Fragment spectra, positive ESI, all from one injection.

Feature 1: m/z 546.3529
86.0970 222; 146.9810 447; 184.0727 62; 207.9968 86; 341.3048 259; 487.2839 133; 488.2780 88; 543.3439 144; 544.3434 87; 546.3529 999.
Tentative composition C28H53NO7P+. Retention time: 546 s.

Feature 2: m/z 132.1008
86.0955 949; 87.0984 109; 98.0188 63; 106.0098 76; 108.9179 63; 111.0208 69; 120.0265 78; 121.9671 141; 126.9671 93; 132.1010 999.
Likely formula C6H13NO2 ([M+H]+, ion C6H14NO2+). Class: Carboxylic acids and derivatives. This scan alone may not settle the call. (p = 0.93). Retention time: 549 s.
Peaks:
- m/z 132.1010 precursor
- m/z 86.0955 C5H12N+ (CH2O2 lost)
Structure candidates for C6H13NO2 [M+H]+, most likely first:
- Leucine, CC(C)CC(N)C(=O)O, p=0.47
- Isoleucine, CCC(C)C(N)C(=O)O, p=0.06
- something else, p=0.47

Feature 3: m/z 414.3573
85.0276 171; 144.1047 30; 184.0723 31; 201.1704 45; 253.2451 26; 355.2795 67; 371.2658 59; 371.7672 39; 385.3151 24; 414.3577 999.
Tentative composition C24H48NO4+. Retention time: 551 s.

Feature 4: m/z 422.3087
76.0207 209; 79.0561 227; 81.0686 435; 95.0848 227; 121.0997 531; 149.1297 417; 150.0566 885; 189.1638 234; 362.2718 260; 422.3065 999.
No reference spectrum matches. Candidate ion formulas, none certain: C25H44NO2S+ 0.09. By mass alone: 95.0848 C7H11+. Retention time: 552 s.

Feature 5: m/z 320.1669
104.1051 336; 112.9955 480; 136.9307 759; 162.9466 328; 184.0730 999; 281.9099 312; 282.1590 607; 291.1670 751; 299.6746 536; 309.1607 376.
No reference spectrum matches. Formula: undetermined. By mass alone: 104.1051 C5H14NO+. Possible markers: 104.1051 (choline). Retention time: 554 s.

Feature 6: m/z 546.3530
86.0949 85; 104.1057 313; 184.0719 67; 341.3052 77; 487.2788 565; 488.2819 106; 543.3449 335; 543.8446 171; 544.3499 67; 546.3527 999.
Likely the lipid LPC 18:0 (C26H54NO7P, [M+Na]+). (p = 0.86). Retention time: 555 s.
Peaks:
- m/z 546.3527 precursor
- m/z 487.2788 C23H45NaO7P+ (C3H9N lost)
- m/z 104.1057 C5H14NO+
- m/z 86.0949 C5H12N+

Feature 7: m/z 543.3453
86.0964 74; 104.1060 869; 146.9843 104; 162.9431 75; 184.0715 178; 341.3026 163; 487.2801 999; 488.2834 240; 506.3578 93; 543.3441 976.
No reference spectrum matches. Formula: undetermined. Losses from the precursor: C4H8 to 487.2801. By mass alone: 104.1060 C5H14NO+, 86.0964 C5H12N+. Possible markers: 104.1060 (choline). Retention time: 555 s.

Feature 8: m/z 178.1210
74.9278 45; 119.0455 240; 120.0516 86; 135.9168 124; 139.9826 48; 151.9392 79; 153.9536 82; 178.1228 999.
Tentative composition C11H16NO+. This scan alone may not settle the call. Retention time: 558 s.

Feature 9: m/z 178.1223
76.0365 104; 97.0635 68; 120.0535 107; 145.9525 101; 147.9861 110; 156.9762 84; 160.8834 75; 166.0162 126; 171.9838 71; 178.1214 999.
Tentative composition C11H16NO+. This scan alone may not settle the call. Retention time: 559 s.

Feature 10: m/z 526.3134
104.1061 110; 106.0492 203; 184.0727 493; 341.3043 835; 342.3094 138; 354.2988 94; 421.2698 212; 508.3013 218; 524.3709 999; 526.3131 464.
Composition C24H49NO9P+; not identified further. Class: Glycerophospholipids. (p = 1.00). Retention time: 560 s.
Peaks:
- m/z 526.3131 precursor
- m/z 508.3013 C24H47NO8P+ (H2O lost)
- m/z 421.2698 C21H42O6P+ (C3H7NO3 lost)
- m/z 354.2988 C21H40NO3+ (C3H9O6P lost)
- m/z 341.3043 C21H41O3+ (C3H8NO6P lost)
- m/z 184.0727 C5H15NO4P+
- m/z 106.0492 C3H8NO3+
- m/z 104.1061 C5H14NO+

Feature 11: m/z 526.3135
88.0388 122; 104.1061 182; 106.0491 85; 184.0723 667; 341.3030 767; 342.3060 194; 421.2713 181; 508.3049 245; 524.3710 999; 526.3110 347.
Composition C24H49NO9P+; not identified further. Class: Glycerophospholipids. (p = 1.00). Retention time: 562 s.
Peaks:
- m/z 526.3110 precursor
- m/z 421.2713 C21H42O6P+ (C3H7NO3 lost)
- m/z 341.3030 C21H41O3+ (C3H8NO6P lost)
- m/z 184.0723 C5H15NO4P+
- m/z 106.0491 C3H8NO3+
- m/z 104.1061 C5H14NO+
- m/z 88.0388 C3H6NO2+

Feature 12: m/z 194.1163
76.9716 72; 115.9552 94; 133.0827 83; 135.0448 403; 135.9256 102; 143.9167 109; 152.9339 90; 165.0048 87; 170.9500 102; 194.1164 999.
Tentative composition C11H16NO2+. This scan alone may not settle the call. Retention time: 564 s.

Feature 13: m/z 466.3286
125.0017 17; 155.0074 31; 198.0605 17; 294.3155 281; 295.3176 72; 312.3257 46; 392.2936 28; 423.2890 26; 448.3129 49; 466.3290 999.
Tentatively the lipid LPE O-18:1 (C23H48NO6P, [M+H]+). This scan alone may not settle the call. (p = 0.69). Retention time: 565 s.
Peaks:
- m/z 466.3290 precursor
- m/z 448.3129 C23H47NO5P+ (H2O lost)
- m/z 312.3257 C20H42NO+ (C3H7O5P lost)
- m/z 294.3155 C20H40N+ (C3H9O6P lost)

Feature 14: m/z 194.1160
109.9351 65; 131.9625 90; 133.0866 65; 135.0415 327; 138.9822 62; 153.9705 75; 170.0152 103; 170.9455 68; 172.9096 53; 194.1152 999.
Tentative composition C11H16NO2+. Retention time: 565 s.

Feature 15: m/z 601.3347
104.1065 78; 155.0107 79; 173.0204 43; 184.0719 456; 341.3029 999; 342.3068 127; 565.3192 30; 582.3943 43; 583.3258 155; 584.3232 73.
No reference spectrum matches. Candidate ion formulas, none certain: C33H46N4NaO5+ 0.08. By mass alone: 104.1065 C5H14NO+. Retention time: 565 s.

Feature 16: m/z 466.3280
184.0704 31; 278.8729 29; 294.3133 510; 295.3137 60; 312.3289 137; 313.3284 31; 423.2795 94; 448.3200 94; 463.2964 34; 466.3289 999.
Likely the lipid LPE O-18:1 (C23H48NO6P, [M+H]+). (p = 0.75). Retention time: 566 s.
Peaks:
- m/z 466.3289 precursor
- m/z 294.3133 C20H40N+ (C3H9O6P lost)
- m/z 184.0704 C5H15NO4P+

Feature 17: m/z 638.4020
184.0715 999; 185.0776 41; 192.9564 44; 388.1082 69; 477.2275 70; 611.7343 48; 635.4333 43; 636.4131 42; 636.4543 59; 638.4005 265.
Tentatively the lipid PC 23:1;O2 (C31H60NO10P, [M+H]+). This scan alone may not settle the call. (p = 0.79). Retention time: 567 s.
Peaks:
- m/z 638.4005 precursor
- m/z 184.0715 C5H15NO4P+

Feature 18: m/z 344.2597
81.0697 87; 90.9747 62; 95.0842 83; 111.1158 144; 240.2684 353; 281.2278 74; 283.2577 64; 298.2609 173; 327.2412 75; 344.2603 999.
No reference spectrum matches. Candidate ion formulas, none certain: C22H34NO2+ 0.27. By mass alone: 111.1158 C8H15+, 81.0697 C6H9+. Retention time: 567 s.

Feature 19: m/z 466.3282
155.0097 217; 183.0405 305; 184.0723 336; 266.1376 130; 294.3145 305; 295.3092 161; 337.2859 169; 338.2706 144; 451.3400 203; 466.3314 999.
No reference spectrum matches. Candidate ion formulas, none certain: C23H49NO6P+ 0.28. Losses from the precursor: C5H7NO3 to 337.2859. Retention time: 570 s.

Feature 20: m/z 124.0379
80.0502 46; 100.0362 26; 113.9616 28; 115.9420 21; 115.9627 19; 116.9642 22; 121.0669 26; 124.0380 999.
Reads as inorganic or metal-containing ion. This scan alone may not settle the call. (p = 0.56). Retention time: 573 s.

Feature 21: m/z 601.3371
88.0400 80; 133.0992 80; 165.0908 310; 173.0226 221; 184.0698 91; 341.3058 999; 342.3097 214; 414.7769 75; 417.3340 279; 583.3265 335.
Tentative composition C27H54O12P+. This scan alone may not settle the call. Retention time: 573 s.

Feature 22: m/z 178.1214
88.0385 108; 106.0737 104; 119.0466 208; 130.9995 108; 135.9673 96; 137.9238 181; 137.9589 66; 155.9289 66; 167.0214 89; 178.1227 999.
Tentative composition C11H16NO+. This scan alone may not settle the call. Retention time: 575 s.

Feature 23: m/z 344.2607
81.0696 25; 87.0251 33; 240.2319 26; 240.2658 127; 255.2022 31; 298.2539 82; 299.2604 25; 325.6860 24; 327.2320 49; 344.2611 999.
Tentative composition C19H38NO2S+. (p = 0.61). Retention time: 576 s.
Peaks:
- m/z 344.2611 precursor
- m/z 327.2320 C19H35O2S+ (NH3 lost)
- m/z 298.2539 C18H36NS+ (CH2O2 lost)
- m/z 240.2658 C16H34N+ (C3H4O2S lost)
- m/z 240.2319 C15H30NO+ (C4H8OS lost)
- m/z 87.0251 C4H7S+
- m/z 81.0696 C6H9+

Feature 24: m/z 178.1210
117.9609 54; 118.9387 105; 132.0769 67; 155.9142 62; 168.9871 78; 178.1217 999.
Tentative composition C11H16NO+. This scan alone may not settle the call. Retention time: 576 s.

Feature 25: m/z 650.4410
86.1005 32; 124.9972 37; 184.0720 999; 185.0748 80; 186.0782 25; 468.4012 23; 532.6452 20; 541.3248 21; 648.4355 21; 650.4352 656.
Tentatively the lipid PC 25:1;O (C33H64NO9P, [M+H]+). This scan alone may not settle the call. (p = 0.64). Retention time: 583 s.
Peaks:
- m/z 650.4352 precursor
- m/z 184.0720 C5H15NO4P+

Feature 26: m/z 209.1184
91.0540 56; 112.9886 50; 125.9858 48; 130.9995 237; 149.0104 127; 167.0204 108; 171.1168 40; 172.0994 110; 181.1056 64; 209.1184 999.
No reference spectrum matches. Formula: undetermined. By mass alone: 171.1168 C13H15+, 91.0540 C7H7+. Possible markers: 91.0540 (benzyl or tropylium). Retention time: 584 s.

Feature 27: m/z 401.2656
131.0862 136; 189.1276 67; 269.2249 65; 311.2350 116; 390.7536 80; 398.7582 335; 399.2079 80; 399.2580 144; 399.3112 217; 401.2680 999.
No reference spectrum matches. Formula: undetermined. Losses from the precursor: C5H8O4 to 269.2249. Retention time: 585 s.

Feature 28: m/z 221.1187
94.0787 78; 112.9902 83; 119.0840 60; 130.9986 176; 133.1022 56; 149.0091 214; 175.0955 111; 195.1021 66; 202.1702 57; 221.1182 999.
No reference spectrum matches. Formula: undetermined. Retention time: 585 s.

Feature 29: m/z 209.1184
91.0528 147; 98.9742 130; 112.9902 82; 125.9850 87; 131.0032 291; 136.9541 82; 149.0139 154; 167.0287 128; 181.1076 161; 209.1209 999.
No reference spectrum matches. Formula: undetermined. Retention time: 585 s.

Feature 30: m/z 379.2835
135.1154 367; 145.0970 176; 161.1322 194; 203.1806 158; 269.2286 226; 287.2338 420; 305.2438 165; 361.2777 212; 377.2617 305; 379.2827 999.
Likely formula C23H38O4 ([M+H]+, ion C23H39O4+). Retention time: 586 s.

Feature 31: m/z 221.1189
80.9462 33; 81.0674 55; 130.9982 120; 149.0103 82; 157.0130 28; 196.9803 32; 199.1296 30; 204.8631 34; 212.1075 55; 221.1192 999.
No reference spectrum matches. Formula: undetermined. Retention time: 586 s.

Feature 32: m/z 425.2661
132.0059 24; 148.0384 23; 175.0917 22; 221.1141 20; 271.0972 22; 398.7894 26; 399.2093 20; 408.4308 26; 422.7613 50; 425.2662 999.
Tentative composition C25H38NaO4+. This ion alone may not settle the call. Retention time: 586 s.

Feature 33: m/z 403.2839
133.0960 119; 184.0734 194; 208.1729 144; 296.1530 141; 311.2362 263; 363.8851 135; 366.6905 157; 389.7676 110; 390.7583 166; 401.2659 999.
Tentative composition C25H39O4+. This scan alone may not settle the call. Retention time: 587 s.

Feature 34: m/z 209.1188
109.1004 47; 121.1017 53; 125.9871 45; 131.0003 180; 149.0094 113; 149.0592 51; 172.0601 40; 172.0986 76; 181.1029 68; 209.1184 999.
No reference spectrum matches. Formula: undetermined. Retention time: 587 s.

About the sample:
Source: Mus musculus
Instrument: Bruker impact HD (Q-TOF)
Time: embryonic day 15.5
Data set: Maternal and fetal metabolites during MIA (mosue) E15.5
